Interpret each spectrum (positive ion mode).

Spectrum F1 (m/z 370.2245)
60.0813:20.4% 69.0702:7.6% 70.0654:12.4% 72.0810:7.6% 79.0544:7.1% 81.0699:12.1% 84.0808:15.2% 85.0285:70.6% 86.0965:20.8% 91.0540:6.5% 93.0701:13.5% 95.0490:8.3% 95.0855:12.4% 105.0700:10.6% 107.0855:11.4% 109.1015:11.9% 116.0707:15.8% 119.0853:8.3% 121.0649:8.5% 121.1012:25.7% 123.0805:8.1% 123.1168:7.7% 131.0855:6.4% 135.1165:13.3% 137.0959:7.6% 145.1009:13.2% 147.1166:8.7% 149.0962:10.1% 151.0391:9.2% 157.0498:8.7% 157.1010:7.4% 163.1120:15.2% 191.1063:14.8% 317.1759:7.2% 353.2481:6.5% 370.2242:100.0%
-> Ion C19H32NO6+, likely [M+H]+ of C19H31NO6; structure open. Class: Fatty Acyls. Observed at 2.9 min.
Fragment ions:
- 60.0813 C3H10N+
- 69.0702 C5H9+
- 70.0654 C4H8N+
- 72.0810 C4H10N+
- 79.0544 C6H7+
- 81.0699 C6H9+
- 84.0808 C5H10N+
- 85.0285 C4H5O2+
- 86.0965 C5H12N+
- 91.0540 C7H7+
- 93.0701 C7H9+
- 95.0490 C6H7O+
- 95.0855 C7H11+
- 105.0700 C8H9+
- 107.0855 C8H11+
- 109.1015 C8H13+
- 116.0707 C5H10NO2+
- 119.0853 C9H11+
- 121.0649 C8H9O+
- 121.1012 C9H13+
- 123.0805 C8H11O+
- 123.1168 C9H15+
- 131.0855 C10H11+
- 135.1165 C10H15+
- 137.0959 C9H13O+
- 145.1009 C11H13+
- 147.1166 C11H15+
- 149.0962 C10H13O+
- 151.0391 C8H7O3+
- 157.0498 C7H9O4+
- 157.1010 C12H13+
- 163.1120 C11H15O+
- 191.1063 C12H15O2+
- 317.1759 C19H25O4+
- 370.2242 C19H32NO6+ (precursor)

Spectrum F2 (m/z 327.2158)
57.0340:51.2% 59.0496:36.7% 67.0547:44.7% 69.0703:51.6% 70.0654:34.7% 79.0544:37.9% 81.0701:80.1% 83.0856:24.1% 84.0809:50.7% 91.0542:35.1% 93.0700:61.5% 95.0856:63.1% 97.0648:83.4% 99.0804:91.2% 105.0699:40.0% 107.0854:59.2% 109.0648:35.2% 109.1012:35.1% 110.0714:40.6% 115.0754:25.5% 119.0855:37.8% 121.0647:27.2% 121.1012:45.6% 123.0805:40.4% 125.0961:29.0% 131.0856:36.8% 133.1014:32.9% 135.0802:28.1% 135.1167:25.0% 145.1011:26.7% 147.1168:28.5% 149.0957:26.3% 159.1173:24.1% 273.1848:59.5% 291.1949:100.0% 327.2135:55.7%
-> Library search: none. Formula: undetermined. Precursor loses 2 H2O to 291.1949, 3 H2O to 273.1848. Small ions: 159.1173 C12H15+, 147.1168 C11H15+, 145.1011 C11H13+, 135.1167 C10H15+, 133.1014 C10H13+, 131.0856 C10H11+, 121.1012 C9H13+, 119.0855 C9H11+, 109.1012 C8H13+, 107.0854 C8H11+, 105.0699 C8H9+, 95.0856 C7H11+, 93.0700 C7H9+, 91.0542 C7H7+, 84.0809 C5H10N+, 83.0856 C6H11+, 81.0701 C6H9+, 79.0544 C6H7+, 70.0654 C4H8N+, 69.0703 C5H9+, 67.0547 C5H7+, 59.0496 C3H7O+, 57.0340 C3H5O+. Possible markers: 91.0542 (benzyl or tropylium), 84.0809 (lysine or pipecolate immonium), 70.0654 (proline immonium). Observed at 2.9 min.

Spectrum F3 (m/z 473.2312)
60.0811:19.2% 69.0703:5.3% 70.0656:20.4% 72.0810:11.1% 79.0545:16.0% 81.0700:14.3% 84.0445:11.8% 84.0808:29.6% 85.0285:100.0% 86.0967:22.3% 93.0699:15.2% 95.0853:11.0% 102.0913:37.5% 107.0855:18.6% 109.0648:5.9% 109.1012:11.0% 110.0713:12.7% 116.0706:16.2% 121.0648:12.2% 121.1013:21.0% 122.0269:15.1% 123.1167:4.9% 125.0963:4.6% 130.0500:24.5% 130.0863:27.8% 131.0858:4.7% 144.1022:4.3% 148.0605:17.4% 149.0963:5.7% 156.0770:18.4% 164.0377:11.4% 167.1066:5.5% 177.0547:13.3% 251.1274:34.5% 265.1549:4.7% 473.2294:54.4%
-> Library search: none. Formula candidates: C22H37N2O7S+ (92% of fragment height). Small ions: 149.0963 C10H13O+, 130.0500 C5H8NO3+, 121.1013 C9H13+, 116.0706 C5H10NO2+, 109.1012 C8H13+, 107.0855 C8H11+, 95.0853 C7H11+, 93.0699 C7H9+, 86.0967 C5H12N+, 85.0285 C4H5O2+, 84.0808 C5H10N+, 84.0445 C4H6NO+, 81.0700 C6H9+, 79.0545 C6H7+, 72.0810 C4H10N+, 70.0656 C4H8N+, 69.0703 C5H9+, 60.0811 C3H10N+. Possible markers: 86.0967 (leucine or isoleucine immonium), 85.0285 (the acylcarnitine marker), 84.0808 (lysine or pipecolate immonium). Observed at 3.0 min.

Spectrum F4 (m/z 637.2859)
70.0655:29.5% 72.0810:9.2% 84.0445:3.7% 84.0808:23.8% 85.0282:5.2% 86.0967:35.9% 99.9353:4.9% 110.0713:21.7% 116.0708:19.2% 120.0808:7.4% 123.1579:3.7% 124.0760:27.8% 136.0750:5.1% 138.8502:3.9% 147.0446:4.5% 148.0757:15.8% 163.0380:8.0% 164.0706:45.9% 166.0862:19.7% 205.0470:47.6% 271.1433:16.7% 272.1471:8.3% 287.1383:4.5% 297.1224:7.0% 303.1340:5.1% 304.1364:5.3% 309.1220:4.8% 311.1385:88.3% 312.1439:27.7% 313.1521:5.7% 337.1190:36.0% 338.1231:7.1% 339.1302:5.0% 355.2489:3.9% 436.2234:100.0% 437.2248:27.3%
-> Ion C33H41N4O9+, likely [M+H]+ of C33H40N4O9; structure open. Observed at 3.0 min.
Fragment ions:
- 70.0655 C4H8N+
- 72.0810 C4H10N+
- 84.0808 C5H10N+
- 85.0282 C4H5O2+
- 86.0967 C5H12N+
- 110.0713 C5H8N3+
- 116.0708 C5H10NO2+
- 120.0808 C8H10N+
- 124.0760 C7H10NO+
- 136.0750 C8H10NO+
- 147.0446 C9H7O2+
- 148.0757 C9H10NO+
- 164.0706 C9H10NO2+
- 166.0862 C9H12NO2+
- 271.1433 C16H19N2O2+
- 287.1383 C16H19N2O3+
- 297.1224 C17H17N2O3+
- 303.1340 C16H19N2O4+
- 304.1364 C8H22N3O9+
- 309.1220 C18H17N2O3+
- 311.1385 C18H19N2O3+
- 337.1190 C19H17N2O4+
- 339.1302 C14H19N4O6+
- 436.2234 C25H30N3O4+

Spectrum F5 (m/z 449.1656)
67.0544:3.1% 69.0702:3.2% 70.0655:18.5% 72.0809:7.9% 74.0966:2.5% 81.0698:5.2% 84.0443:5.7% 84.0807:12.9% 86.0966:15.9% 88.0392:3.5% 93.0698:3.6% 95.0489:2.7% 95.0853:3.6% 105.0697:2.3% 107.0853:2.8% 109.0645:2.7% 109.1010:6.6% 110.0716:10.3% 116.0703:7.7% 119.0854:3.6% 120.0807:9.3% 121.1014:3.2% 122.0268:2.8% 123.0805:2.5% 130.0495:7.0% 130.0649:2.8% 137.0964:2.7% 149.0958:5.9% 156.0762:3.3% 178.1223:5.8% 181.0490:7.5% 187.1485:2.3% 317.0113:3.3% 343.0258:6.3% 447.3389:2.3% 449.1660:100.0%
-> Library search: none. Formula: undetermined. Small ions: 156.0762 C6H10N3O2+, 137.0964 C9H13O+, 130.0649 C9H8N+, 130.0495 C5H8NO3+, 121.1014 C9H13+, 120.0807 C8H10N+, 119.0854 C9H11+, 116.0703 C5H10NO2+, 109.1010 C8H13+, 107.0853 C8H11+, 105.0697 C8H9+, 95.0853 C7H11+, 93.0698 C7H9+, 88.0392 C3H6NO2+, 86.0966 C5H12N+, 84.0807 C5H10N+, 84.0443 C4H6NO+, 81.0698 C6H9+, 74.0966 C4H12N+, 72.0809 C4H10N+, 70.0655 C4H8N+, 69.0702 C5H9+, 67.0544 C5H7+. Possible markers: 130.0649 (indole methylene), 120.0807 (phenylalanine immonium), 86.0966 (leucine or isoleucine immonium). Observed at 3.0 min.

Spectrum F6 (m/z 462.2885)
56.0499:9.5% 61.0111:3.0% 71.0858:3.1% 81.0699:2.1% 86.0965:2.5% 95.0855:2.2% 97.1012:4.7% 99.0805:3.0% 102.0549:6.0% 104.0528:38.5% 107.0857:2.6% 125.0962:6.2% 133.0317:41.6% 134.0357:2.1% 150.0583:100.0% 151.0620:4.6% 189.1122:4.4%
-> Tentative composition C23H44NO6S+. Observed at 3.0 min.
Fragment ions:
- 56.0499 C3H6N+
- 97.1012 C7H13+
- 102.0549 C4H8NO2+
- 104.0528 C4H10NS+
- 125.0962 C8H13O+
- 133.0317 C5H9O2S+
- 150.0583 C5H12NO2S+
- 189.1122 C9H17O4+

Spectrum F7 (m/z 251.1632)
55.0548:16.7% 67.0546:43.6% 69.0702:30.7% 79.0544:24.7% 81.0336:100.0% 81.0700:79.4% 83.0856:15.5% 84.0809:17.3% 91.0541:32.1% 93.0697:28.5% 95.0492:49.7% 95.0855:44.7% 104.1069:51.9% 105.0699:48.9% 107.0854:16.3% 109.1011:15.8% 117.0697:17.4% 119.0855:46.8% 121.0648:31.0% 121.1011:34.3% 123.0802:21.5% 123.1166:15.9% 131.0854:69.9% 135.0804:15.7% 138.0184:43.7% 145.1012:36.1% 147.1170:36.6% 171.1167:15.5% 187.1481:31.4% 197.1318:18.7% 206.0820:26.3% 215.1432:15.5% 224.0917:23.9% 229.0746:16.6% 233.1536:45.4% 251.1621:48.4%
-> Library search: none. Formula: undetermined. Precursor loses H2O to 233.1536, 2 H2O to 215.1432, 3 H2O to 197.1318, CH2O2 + H2O to 187.1481. Small ions: 147.1170 C11H15+, 145.1012 C11H13+, 131.0854 C10H11+, 123.1166 C9H15+, 121.1011 C9H13+, 119.0855 C9H11+, 117.0697 C9H9+, 109.1011 C8H13+, 107.0854 C8H11+, 105.0699 C8H9+, 104.1069 C5H14NO+, 95.0855 C7H11+, 93.0697 C7H9+, 91.0541 C7H7+, 84.0809 C5H10N+, 83.0856 C6H11+, 81.0700 C6H9+, 81.0336 C5H5O+, 79.0544 C6H7+, 69.0702 C5H9+, 67.0546 C5H7+, 55.0548 C4H7+. Possible markers: 104.1069 (choline), 91.0541 (benzyl or tropylium), 84.0809 (lysine or pipecolate immonium). Observed at 3.0 min.

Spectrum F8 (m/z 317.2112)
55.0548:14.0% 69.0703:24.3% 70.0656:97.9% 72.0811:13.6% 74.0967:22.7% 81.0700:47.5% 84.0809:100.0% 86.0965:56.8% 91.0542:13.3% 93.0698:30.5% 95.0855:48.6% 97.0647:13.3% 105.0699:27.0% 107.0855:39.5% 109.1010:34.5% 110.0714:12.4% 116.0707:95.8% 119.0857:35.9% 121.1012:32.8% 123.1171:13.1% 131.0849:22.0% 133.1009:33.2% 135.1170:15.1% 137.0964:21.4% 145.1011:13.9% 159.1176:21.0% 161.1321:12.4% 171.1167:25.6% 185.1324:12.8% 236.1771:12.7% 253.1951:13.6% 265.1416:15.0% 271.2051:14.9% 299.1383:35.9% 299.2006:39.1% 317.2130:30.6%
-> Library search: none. Formula: undetermined. Precursor loses H2O to 299.2006, CH2O2 to 271.2051, CH2O2 + H2O to 253.1951. Small ions: 171.1167 C13H15+, 161.1321 C12H17+, 159.1176 C12H15+, 145.1011 C11H13+, 137.0964 C9H13O+, 135.1170 C10H15+, 133.1009 C10H13+, 131.0849 C10H11+, 123.1171 C9H15+, 121.1012 C9H13+, 119.0857 C9H11+, 116.0707 C5H10NO2+, 109.1010 C8H13+, 107.0855 C8H11+, 105.0699 C8H9+, 95.0855 C7H11+, 93.0698 C7H9+, 91.0542 C7H7+, 86.0965 C5H12N+, 84.0809 C5H10N+, 81.0700 C6H9+, 74.0967 C4H12N+, 72.0811 C4H10N+, 70.0656 C4H8N+, 69.0703 C5H9+, 55.0548 C4H7+. Possible markers: 86.0965 (leucine or isoleucine immonium), 84.0809 (lysine or pipecolate immonium), 70.0656 (proline immonium). Observed at 3.0 min.

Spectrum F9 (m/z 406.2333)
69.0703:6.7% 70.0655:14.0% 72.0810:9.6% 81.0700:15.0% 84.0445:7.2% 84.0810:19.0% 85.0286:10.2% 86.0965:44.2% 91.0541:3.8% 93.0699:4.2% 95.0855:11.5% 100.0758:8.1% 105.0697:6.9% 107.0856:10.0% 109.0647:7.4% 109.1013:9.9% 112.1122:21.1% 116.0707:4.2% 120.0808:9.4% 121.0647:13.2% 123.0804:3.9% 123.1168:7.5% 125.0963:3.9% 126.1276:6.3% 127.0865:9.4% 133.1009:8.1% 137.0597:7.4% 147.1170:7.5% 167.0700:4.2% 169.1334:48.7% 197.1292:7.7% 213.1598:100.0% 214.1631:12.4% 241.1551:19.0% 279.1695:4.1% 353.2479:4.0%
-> Ion C21H32N3O5+, likely [M+H]+ of C21H31N3O5; structure open. Observed at 3.0 min.
Fragment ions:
- 69.0703 C5H9+
- 70.0655 C4H8N+
- 72.0810 C4H10N+
- 81.0700 C6H9+
- 84.0445 C4H6NO+
- 84.0810 C5H10N+
- 85.0286 C4H5O2+
- 86.0965 C5H12N+
- 93.0699 C7H9+
- 95.0855 C7H11+
- 100.0758 C5H10NO+
- 105.0697 C8H9+
- 107.0856 C8H11+
- 109.0647 C7H9O+
- 109.1013 C8H13+
- 112.1122 C7H14N+
- 116.0707 C5H10NO2+
- 120.0808 C8H10N+
- 121.0647 C8H9O+
- 123.1168 C9H15+
- 126.1276 C8H16N+
- 127.0865 C6H11N2O+
- 133.1009 C10H13+
- 137.0597 C8H9O2+
- 147.1170 C11H15+
- 167.0700 C9H11O3+
- 169.1334 C9H17N2O+
- 197.1292 C10H17N2O2+
- 213.1598 C11H21N2O2+
- 241.1551 C12H21N2O3+
- 279.1695 C15H23N2O3+

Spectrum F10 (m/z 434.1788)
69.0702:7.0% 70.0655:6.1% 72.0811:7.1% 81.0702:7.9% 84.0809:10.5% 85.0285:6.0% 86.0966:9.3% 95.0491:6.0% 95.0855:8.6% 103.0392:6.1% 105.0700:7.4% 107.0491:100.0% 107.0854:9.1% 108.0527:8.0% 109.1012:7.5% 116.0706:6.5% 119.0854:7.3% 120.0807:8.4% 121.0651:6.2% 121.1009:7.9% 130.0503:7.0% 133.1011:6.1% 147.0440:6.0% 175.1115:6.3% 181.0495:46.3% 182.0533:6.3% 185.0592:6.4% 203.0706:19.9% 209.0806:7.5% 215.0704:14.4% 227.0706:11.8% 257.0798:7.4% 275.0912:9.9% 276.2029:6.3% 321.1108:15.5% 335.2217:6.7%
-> Ion C22H28NO8+, likely [M+NH4]+ of C22H24O8; structure open. This scan alone may not settle the call. Observed at 3.0 min.
Fragment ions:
- 69.0702 C5H9+
- 81.0702 C6H9+
- 85.0285 C4H5O2+
- 95.0491 C6H7O+
- 95.0855 C7H11+
- 103.0392 C4H7O3+
- 105.0700 C8H9+
- 107.0491 C7H7O+
- 107.0854 C8H11+
- 109.1012 C8H13+
- 119.0854 C9H11+
- 121.0651 C8H9O+
- 121.1009 C9H13+
- 133.1011 C10H13+
- 147.0440 C9H7O2+
- 175.1115 C12H15O+
- 181.0495 C9H9O4+
- 185.0592 C12H9O2+
- 203.0706 C12H11O3+
- 209.0806 C11H13O4+
- 215.0704 C13H11O3+
- 227.0706 C14H11O3+
- 257.0798 C15H13O4+
- 275.0912 C15H15O5+
- 321.1108 C20H17O4+

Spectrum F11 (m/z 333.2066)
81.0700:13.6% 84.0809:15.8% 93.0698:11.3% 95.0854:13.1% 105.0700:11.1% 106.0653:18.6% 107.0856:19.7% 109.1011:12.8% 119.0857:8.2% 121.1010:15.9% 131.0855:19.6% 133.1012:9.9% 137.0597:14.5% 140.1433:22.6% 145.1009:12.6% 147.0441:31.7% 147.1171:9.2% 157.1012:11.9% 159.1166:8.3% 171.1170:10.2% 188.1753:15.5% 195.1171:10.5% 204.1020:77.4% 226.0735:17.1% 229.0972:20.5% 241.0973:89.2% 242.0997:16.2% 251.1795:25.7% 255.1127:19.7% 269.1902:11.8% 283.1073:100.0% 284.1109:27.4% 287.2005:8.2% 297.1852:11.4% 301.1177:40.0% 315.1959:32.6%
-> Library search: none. Formula: undetermined. Precursor loses H2O to 315.1959, 2 H2O to 297.1852, CH2O2 + H2O to 269.1902. Small ions: 171.1170 C13H15+, 159.1166 C12H15+, 157.1012 C12H13+, 147.1171 C11H15+, 145.1009 C11H13+, 140.1433 C9H18N+, 133.1012 C10H13+, 131.0855 C10H11+, 121.1010 C9H13+, 119.0857 C9H11+, 109.1011 C8H13+, 107.0856 C8H11+, 106.0653 C7H8N+, 105.0700 C8H9+, 95.0854 C7H11+, 93.0698 C7H9+, 84.0809 C5H10N+, 81.0700 C6H9+. Possible markers: 84.0809 (lysine or pipecolate immonium). Observed at 3.0 min.

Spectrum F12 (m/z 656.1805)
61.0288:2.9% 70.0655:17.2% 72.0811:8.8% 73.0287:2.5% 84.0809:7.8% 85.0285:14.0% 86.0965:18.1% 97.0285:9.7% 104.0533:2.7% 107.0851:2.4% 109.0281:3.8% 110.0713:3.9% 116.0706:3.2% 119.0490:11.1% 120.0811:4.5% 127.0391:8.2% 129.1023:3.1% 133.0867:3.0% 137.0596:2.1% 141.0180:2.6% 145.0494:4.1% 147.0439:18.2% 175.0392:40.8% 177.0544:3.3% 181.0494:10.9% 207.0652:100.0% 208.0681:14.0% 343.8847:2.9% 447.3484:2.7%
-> Tentative composition C28H34NO17+. Observed at 3.0 min.
Fragment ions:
- 85.0285 C4H5O2+
- 97.0285 C5H5O2+
- 119.0490 C8H7O+
- 127.0391 C6H7O3+
- 145.0494 C6H9O4+
- 147.0439 C9H7O2+
- 175.0392 C10H7O3+
- 181.0494 C9H9O4+
- 207.0652 C11H11O4+

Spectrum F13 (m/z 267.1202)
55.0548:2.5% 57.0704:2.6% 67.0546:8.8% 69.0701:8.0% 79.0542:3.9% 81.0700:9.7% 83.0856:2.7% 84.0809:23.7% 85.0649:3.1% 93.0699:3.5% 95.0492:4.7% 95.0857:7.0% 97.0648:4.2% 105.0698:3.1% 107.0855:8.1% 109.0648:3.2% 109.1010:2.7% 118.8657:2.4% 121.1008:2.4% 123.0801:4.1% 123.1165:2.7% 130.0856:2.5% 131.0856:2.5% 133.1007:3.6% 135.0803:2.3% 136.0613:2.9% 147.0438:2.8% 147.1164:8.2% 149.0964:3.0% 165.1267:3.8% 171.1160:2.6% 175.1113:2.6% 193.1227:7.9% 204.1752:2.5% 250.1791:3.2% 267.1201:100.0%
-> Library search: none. Formula: undetermined. Small ions: 133.1007 C10H13+, 131.0856 C10H11+, 123.1165 C9H15+, 121.1008 C9H13+, 109.1010 C8H13+, 107.0855 C8H11+, 105.0698 C8H9+, 95.0857 C7H11+, 93.0699 C7H9+, 85.0649 C5H9O+, 84.0809 C5H10N+, 83.0856 C6H11+, 81.0700 C6H9+, 79.0542 C6H7+, 69.0701 C5H9+, 67.0546 C5H7+, 57.0704 C4H9+, 55.0548 C4H7+. Possible markers: 84.0809 (lysine or pipecolate immonium). Observed at 3.0 min.

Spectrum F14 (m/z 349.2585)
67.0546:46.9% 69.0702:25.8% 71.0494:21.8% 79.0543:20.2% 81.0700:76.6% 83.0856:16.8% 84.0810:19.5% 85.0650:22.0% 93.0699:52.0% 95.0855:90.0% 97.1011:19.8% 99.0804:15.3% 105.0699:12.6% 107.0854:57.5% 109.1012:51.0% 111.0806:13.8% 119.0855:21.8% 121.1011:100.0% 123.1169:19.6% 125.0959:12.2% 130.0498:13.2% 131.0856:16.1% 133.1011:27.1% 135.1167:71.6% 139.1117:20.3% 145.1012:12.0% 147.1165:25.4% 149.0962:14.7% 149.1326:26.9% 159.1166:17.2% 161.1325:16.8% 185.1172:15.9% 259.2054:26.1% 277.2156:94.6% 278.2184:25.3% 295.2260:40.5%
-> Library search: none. Formula: undetermined. Precursor loses 3 H2O to 295.2260. Small ions: 149.1326 C11H17+, 147.1165 C11H15+, 145.1012 C11H13+, 135.1167 C10H15+, 133.1011 C10H13+, 131.0856 C10H11+, 130.0498 C5H8NO3+, 123.1169 C9H15+, 121.1011 C9H13+, 119.0855 C9H11+, 109.1012 C8H13+, 107.0854 C8H11+, 105.0699 C8H9+, 97.1011 C7H13+, 95.0855 C7H11+, 93.0699 C7H9+, 85.0650 C5H9O+, 84.0810 C5H10N+, 83.0856 C6H11+, 81.0700 C6H9+, 79.0543 C6H7+, 71.0494 C4H7O+, 69.0702 C5H9+, 67.0546 C5H7+. Possible markers: 84.0810 (lysine or pipecolate immonium). Observed at 3.1 min.

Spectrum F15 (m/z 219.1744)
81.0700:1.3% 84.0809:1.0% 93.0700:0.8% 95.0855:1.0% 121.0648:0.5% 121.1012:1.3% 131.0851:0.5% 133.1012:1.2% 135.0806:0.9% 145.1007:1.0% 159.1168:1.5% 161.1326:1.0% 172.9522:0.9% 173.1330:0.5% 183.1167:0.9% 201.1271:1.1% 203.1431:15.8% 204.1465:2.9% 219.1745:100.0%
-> Ion C15H23O+, likely [M+H]+ of C15H22O; structure open. Observed at 3.1 min.
Candidates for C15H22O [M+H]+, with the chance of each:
- 26% 3,5-Di-tert-butylbenzaldehyde, CC(C)(C)c1cc(C=O)cc(C(C)(C)C)c1
- 74% not listed
Fragment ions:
- 81.0700 C6H9+
- 93.0700 C7H9+
- 95.0855 C7H11+
- 121.1012 C9H13+
- 133.1012 C10H13+
- 135.0806 C9H11O+
- 145.1007 C11H13+
- 159.1168 C12H15+
- 161.1326 C12H17+
- 203.1431 C14H19O+
- 219.1745 C15H23O+ (precursor)

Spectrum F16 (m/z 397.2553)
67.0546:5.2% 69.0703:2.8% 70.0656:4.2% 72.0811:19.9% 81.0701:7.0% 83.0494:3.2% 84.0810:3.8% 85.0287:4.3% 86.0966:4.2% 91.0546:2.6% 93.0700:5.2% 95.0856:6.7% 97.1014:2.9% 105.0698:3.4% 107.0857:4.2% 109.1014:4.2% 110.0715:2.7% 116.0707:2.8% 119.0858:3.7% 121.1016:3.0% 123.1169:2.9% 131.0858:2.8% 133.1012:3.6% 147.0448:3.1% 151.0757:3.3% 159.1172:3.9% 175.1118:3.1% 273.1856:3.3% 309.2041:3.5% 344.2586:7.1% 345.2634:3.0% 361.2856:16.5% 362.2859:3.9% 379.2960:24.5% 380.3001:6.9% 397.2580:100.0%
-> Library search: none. Formula: undetermined. Small ions: 159.1172 C12H15+, 133.1012 C10H13+, 131.0858 C10H11+, 123.1169 C9H15+, 121.1016 C9H13+, 119.0858 C9H11+, 116.0707 C5H10NO2+, 109.1014 C8H13+, 107.0857 C8H11+, 105.0698 C8H9+, 97.1014 C7H13+, 95.0856 C7H11+, 93.0700 C7H9+, 91.0546 C7H7+, 86.0966 C5H12N+, 85.0287 C4H5O2+, 84.0810 C5H10N+, 83.0494 C5H7O+, 81.0701 C6H9+, 72.0811 C4H10N+, 70.0656 C4H8N+, 69.0703 C5H9+, 67.0546 C5H7+. Possible markers: 86.0966 (leucine or isoleucine immonium), 84.0810 (lysine or pipecolate immonium), 70.0656 (proline immonium). Observed at 3.1 min.

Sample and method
Organism or sample type: Mus musculus
Mass spectrometer: Q Exactive
Study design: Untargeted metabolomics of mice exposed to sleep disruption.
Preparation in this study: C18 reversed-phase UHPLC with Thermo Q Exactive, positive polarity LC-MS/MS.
Treatment: sleep disruption (group not specified)
Strain: C57BL/6N
Method: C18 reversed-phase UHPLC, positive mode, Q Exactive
Dataset: ONR MouseStudy
